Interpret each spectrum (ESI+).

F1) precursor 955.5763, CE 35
478.232 999 C18H42NO9P2+
337.340 191
460.350 120
What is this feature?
A weak lead: LPE 18:2, C23H44NO7P, [2M+H]+. This ion alone may not settle the call. Confidence 0.63. It comes off at 4776 s.

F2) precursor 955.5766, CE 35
478.252 999
460.332 474
825.544 302
937.004 267
681.297 157
648.222 127
647.329 126
910.785 126
337.229 119
774.530 113 C41H77NO10P+
585.612 112
894.340 106
899.170 96
657.470 88
Identity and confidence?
A weak lead: LPE 18:2, C23H44NO7P, [2M+H]+. This ion alone may not settle the call. Confidence 0.60. It comes off at 4777 s.

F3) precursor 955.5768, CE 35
478.240 999
337.346 144 C23H45O+
460.315 123
Best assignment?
A weak lead: LPE 18:2, C23H44NO7P, [2M+H]+. This ion alone may not settle the call. Confidence 0.64. It comes off at 4779 s.

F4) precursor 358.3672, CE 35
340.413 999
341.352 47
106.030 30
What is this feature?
The ion is C22H48NO2+. This scan alone may not settle the call. Some main peaks are unassigned, so the spectrum may be mixed. It comes off at 4780 s.

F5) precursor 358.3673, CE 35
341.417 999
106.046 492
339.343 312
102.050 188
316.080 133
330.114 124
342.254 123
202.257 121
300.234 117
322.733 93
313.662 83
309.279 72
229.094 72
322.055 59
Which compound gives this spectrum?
Best ion formula, uncertain: C22H48NO2+. This scan alone may not settle the call. Some main peaks are unassigned, so the spectrum may be mixed. It comes off at 4782 s.

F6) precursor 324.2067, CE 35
268.156 999 C17H20N2O+•
212.043 37
Identity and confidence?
Best ion formula, uncertain: C20H26N3O+. Confidence 0.62. It comes off at 4783 s.

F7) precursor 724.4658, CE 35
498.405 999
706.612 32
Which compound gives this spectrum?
Tentative formulas, best first: C43H63N3NaO5+ (score 0.09, explains 71%). It comes off at 4806 s.

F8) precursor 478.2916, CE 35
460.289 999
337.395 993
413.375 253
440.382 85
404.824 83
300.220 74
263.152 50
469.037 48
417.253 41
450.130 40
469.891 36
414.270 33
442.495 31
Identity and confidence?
Best ion formula, uncertain: C23H45NO7P+. This scan alone may not settle the call. Some main peaks are unassigned, so the spectrum may be mixed. It comes off at 4810 s.

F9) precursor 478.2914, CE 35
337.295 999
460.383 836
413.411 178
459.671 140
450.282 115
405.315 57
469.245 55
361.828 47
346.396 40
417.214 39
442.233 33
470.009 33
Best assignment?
Best ion formula, uncertain: C23H45NO7P+. This scan alone may not settle the call. Some main peaks are unassigned, so the spectrum may be mixed. It comes off at 4812 s.

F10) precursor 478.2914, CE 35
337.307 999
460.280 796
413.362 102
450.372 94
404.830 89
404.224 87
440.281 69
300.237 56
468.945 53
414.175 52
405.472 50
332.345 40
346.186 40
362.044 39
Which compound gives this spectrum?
Best ion formula, uncertain: C23H45NO7P+. This scan alone may not settle the call. It comes off at 4814 s.

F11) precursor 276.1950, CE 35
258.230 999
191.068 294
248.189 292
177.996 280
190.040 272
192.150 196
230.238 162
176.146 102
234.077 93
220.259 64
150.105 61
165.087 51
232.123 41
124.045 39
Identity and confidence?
Best ion formula, uncertain: C17H26NO2+. This scan alone may not settle the call. Some main peaks are unassigned, so the spectrum may be mixed. It comes off at 4821 s.

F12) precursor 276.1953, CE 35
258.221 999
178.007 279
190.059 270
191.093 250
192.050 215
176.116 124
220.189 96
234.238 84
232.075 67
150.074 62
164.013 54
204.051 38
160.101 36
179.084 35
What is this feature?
The ion is C17H26NO2+. This scan alone may not settle the call. Some main peaks are unassigned, so the spectrum may be mixed. It comes off at 4826 s.

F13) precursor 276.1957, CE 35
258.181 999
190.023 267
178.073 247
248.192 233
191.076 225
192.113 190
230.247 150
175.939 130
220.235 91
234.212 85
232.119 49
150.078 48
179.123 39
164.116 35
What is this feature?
Best ion formula, uncertain: C17H26NO2+. Some main peaks are unassigned, so the spectrum may be mixed. It comes off at 4828 s.

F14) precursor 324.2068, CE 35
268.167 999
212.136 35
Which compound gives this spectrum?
Best ion formula, uncertain: C20H26N3O+. This scan alone may not settle the call. It comes off at 4831 s.

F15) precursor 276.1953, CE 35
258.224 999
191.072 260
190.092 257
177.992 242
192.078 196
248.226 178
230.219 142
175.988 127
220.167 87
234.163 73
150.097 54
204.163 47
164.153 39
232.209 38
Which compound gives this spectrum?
Best ion formula, uncertain: C17H26NO2+. This scan alone may not settle the call. Some main peaks are unassigned, so the spectrum may be mixed. It comes off at 4850 s.

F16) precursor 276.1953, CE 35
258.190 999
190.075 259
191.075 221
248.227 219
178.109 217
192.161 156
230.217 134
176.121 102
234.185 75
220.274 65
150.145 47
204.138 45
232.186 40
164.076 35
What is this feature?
Best ion formula, uncertain: C17H26NO2+. This scan alone may not settle the call. Some main peaks are unassigned, so the spectrum may be mixed. It comes off at 4852 s.

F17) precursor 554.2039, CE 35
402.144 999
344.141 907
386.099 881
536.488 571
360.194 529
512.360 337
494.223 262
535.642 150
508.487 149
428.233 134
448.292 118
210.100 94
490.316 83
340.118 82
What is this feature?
Unassigned. It comes off at 4855 s.

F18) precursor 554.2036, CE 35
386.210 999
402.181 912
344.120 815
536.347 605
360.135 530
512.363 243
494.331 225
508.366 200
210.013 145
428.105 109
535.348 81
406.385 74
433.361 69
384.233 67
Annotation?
Tentative formulas, best first: C29H32NO10+ (score 0.16, explains 48%). It comes off at 4856 s.

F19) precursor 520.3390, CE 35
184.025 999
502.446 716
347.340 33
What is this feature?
Best ion formula, uncertain: C26H51NO7P+. The spectrum may be mixed. It comes off at 4867 s.

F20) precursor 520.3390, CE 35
184.016 999 C7H7NO3P+
502.397 758
Which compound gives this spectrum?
Best ion formula, uncertain: C26H51NO7P+. Confidence 0.84. It comes off at 4868 s.

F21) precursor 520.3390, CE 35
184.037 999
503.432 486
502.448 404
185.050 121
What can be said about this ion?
A weak lead: LPC 18:2, C26H51NO7P, [M]+. It comes off at 4869 s.

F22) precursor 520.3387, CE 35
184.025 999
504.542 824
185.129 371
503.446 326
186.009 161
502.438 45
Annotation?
Best ion formula, uncertain: C26H51NO7P+. This scan alone may not settle the call. Some main peaks are unassigned, so the spectrum may be mixed. It comes off at 4874 s.

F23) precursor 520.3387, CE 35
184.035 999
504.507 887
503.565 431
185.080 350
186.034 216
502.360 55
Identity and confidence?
Best ion formula, uncertain: C26H51NO7P+. This scan alone may not settle the call. It comes off at 4874 s.

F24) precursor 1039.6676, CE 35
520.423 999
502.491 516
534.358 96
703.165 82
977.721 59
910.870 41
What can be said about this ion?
Best ion formula, uncertain: C52H101N2O14P2+. This ion alone may not settle the call. Some main peaks are unassigned, so the spectrum may be mixed. It comes off at 4877 s.

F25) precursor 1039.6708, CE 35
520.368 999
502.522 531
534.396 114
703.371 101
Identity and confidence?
Best ion formula, uncertain: C52H101N2O14P2+. This ion alone may not settle the call. Some main peaks are unassigned, so the spectrum may be mixed. It comes off at 4879 s.

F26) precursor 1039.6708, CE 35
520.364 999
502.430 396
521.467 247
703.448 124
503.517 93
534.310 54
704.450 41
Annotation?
Best ion formula, uncertain: C52H101N2O14P2+. This ion alone may not settle the call. Some main peaks are unassigned, so the spectrum may be mixed. It comes off at 4879 s.

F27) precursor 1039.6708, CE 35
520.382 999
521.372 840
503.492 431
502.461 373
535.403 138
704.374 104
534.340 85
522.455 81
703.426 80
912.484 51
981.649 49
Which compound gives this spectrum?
Best ion formula, uncertain: C52H101N2O14P2+. This ion alone may not settle the call. Some main peaks are unassigned, so the spectrum may be mixed. It comes off at 4880 s.

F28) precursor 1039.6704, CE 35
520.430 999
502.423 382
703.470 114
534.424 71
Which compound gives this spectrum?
Best ion formula, uncertain: C52H101N2O14P2+. This ion alone may not settle the call. Some main peaks are unassigned, so the spectrum may be mixed. It comes off at 4881 s.

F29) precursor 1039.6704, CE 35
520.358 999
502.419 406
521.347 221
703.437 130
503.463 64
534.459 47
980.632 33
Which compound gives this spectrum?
Best ion formula, uncertain: C52H101N2O14P2+. This ion alone may not settle the call. Some main peaks are unassigned, so the spectrum may be mixed. It comes off at 4881 s.

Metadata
Listed for the study as a whole: Petroselinum crispum, blank sample
Instrument: LTQ-FT (Thermo Fisher Scientific)
Sample: organism: Petroselinum crispum; tissue: root; treatment: cultivation shelf grown; cultivar: Paramount
Dataset: LC-MS analysis of parsley
Accession: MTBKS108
